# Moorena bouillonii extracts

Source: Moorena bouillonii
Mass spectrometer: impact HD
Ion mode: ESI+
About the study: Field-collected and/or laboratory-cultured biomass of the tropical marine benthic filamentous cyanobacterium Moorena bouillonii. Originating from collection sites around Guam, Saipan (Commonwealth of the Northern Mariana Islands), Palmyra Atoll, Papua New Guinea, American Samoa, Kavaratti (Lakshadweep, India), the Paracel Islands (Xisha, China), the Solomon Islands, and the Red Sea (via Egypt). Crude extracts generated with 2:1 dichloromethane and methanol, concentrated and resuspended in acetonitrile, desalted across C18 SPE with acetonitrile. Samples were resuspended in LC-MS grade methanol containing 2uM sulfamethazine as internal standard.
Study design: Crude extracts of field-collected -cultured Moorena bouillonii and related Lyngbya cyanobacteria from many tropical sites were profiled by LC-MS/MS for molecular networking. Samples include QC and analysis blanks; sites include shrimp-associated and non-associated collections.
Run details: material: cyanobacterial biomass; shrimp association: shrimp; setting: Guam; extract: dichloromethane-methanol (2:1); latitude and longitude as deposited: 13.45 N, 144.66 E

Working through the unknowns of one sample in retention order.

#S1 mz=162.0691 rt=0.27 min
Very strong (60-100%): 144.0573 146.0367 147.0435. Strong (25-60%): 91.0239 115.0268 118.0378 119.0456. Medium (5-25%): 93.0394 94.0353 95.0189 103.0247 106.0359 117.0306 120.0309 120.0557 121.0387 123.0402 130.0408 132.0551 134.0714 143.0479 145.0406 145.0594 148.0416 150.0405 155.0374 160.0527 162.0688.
Precursor loses H2O to 144.0573.

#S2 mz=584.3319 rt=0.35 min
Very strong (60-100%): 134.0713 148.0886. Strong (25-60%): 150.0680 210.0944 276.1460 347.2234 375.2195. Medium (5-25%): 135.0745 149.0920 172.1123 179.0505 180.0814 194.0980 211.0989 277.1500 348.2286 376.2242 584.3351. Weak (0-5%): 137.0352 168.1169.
Fragments with one fitting formula: 172.1123 C12H14N+, 134.0713 C7H8N3+.

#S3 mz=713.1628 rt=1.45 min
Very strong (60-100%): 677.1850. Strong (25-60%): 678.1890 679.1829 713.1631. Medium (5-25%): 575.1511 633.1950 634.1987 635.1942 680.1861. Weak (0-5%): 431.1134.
Precursor loses HCl to 677.1850, HPO3 to 633.1950.

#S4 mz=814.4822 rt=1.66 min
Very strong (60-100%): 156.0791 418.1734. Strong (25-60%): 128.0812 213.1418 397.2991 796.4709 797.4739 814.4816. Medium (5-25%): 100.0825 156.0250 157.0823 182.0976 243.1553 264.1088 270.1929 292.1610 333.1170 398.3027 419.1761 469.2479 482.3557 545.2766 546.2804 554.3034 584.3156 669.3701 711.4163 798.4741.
Precursor loses H2O to 796.4709. Fragments with one fitting formula: 128.0812 C5H10N3O+.

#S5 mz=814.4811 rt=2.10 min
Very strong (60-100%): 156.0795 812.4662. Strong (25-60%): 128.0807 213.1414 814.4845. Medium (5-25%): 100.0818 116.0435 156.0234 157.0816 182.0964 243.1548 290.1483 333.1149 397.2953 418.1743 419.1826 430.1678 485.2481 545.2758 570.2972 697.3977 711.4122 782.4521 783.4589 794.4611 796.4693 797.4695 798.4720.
Precursor loses H2O to 796.4693, CH4O to 782.4521.

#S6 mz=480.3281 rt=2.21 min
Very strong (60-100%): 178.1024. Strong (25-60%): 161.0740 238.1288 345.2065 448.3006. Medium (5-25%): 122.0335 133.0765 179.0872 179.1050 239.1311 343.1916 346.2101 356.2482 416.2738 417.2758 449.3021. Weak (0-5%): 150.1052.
Precursor loses CH4O to 448.3006. Fragments with one fitting formula: 133.0765 C8H9N2+.

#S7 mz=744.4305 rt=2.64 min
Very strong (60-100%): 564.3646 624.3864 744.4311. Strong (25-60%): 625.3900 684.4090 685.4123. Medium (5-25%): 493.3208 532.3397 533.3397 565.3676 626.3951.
Precursor loses C2H4O2 to 684.4090, C6H12O6 to 564.3646.

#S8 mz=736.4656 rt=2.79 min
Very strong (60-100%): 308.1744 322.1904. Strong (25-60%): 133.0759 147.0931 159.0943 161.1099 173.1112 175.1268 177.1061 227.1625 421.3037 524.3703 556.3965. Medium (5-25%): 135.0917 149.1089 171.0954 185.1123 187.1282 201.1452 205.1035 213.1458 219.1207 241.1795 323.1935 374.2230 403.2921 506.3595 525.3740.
Fragments with one fitting formula: 135.0917 C8H11N2+, 133.0759 C8H9N2+.

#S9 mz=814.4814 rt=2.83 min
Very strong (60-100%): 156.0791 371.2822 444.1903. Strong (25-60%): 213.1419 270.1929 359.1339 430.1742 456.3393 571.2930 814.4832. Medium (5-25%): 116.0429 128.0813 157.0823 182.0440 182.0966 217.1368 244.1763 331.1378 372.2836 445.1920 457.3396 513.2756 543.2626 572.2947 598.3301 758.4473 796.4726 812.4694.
Fragments with one fitting formula: 128.0813 C5H10N3O+.

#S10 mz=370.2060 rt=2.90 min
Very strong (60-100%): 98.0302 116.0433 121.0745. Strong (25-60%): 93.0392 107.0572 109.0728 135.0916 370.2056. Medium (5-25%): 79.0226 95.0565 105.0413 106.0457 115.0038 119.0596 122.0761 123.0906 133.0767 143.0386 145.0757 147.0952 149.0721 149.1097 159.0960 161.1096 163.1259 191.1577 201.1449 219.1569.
Fragments with one fitting formula: 145.0757 C9H9N2+, 135.0916 C8H11N2+.

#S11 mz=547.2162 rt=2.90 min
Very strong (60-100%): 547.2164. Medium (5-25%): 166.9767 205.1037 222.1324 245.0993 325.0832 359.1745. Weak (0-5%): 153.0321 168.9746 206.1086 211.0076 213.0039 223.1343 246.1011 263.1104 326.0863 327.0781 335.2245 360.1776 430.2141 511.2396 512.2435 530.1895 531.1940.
Precursor loses NH3 to 530.1895, HCl to 511.2396.

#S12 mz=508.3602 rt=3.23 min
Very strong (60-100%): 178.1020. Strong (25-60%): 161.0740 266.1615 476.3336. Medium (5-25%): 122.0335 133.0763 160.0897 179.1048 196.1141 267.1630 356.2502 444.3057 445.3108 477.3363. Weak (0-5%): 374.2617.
Precursor loses CH4O to 476.3336. Fragments with one fitting formula: 133.0763 C8H9N2+.

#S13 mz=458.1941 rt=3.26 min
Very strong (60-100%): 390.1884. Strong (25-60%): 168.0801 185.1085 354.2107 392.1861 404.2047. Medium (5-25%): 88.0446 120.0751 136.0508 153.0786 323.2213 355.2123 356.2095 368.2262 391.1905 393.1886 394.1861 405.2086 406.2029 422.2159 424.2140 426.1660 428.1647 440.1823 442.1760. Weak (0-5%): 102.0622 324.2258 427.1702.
Precursor loses CH4O to 426.1660, HCl to 422.2159.

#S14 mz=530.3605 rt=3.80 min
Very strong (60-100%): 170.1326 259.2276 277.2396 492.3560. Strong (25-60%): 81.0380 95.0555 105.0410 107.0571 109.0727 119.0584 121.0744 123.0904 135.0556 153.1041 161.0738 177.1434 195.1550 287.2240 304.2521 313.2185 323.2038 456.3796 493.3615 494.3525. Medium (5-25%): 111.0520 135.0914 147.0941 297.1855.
Fragments with one fitting formula: 135.0914 C8H11N2+.

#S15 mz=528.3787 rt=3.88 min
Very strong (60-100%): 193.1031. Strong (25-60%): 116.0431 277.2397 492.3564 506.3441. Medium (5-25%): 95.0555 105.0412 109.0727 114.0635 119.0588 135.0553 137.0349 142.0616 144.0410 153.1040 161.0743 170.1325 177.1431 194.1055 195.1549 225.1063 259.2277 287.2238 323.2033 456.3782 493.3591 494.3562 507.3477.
Precursor loses 2 H2O to 492.3564.

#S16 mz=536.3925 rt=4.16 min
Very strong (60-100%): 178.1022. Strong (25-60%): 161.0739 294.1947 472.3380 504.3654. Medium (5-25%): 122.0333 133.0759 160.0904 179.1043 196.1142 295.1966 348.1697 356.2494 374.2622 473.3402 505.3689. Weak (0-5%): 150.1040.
Precursor loses CH4O to 504.3654. Fragments with one fitting formula: 133.0759 C8H9N2+.

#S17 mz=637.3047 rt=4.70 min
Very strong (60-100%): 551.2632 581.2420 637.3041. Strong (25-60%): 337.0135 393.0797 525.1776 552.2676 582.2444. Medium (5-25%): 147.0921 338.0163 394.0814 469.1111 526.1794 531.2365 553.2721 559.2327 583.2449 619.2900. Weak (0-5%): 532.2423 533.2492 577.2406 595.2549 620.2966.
Precursor loses C4H8 to 581.2420. Fragments with one fitting formula: 147.0921 C9H11N2+.

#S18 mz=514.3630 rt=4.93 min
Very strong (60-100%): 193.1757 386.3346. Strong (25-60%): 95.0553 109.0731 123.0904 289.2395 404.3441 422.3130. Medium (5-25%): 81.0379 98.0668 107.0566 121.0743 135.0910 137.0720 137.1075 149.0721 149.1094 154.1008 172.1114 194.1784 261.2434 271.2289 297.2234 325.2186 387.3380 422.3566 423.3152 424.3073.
Fragments with one fitting formula: 172.1114 C12H14N+, 137.1075 C8H13N2+.

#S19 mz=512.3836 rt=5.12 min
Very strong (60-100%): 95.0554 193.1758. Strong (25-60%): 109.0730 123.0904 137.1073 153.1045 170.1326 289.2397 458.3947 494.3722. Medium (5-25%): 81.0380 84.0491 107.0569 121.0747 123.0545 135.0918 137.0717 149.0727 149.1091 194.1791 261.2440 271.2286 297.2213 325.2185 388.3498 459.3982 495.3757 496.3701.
Precursor loses H2O to 494.3722. Fragments with one fitting formula: 137.1073 C8H13N2+, 135.0918 C8H11N2+.
